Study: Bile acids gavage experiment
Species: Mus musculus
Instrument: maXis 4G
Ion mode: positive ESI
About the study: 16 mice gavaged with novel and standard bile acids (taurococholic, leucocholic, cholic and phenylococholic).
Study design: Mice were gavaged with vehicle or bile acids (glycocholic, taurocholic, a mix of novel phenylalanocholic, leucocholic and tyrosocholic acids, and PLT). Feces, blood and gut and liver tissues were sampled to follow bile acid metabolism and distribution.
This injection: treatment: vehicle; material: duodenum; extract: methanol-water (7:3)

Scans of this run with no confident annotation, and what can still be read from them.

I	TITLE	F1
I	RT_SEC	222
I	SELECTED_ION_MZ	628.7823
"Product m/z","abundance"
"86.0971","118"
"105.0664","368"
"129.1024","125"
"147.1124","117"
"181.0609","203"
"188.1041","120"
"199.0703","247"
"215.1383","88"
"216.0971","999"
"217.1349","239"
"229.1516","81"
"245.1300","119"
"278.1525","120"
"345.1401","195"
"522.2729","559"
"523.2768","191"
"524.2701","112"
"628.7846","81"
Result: By mass alone: 129.1024 C6H13N2O+, 105.0664 C3H9N2O2+, 86.0971 C5H12N+.

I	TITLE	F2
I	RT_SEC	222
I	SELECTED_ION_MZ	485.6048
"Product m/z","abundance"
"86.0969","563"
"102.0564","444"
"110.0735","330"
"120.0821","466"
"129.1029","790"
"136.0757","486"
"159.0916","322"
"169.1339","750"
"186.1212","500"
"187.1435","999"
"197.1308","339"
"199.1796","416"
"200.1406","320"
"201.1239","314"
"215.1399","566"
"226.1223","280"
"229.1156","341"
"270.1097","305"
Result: By mass alone: 169.1339 C9H17N2O+, 159.0916 C10H11N2+, 129.1029 C6H13N2O+, 86.0969 C5H12N+. Possible markers: 159.0916 (tryptophan immonium), 86.0969 (leucine or isoleucine immonium).

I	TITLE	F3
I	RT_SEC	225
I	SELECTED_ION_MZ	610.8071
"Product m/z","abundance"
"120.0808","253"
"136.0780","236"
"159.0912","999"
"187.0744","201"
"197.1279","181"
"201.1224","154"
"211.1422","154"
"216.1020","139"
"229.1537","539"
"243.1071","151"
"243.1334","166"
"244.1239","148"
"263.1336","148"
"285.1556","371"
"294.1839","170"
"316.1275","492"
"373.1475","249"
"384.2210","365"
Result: By mass alone: 120.0808 C8H10N+. Possible markers: 120.0808 (phenylalanine immonium).
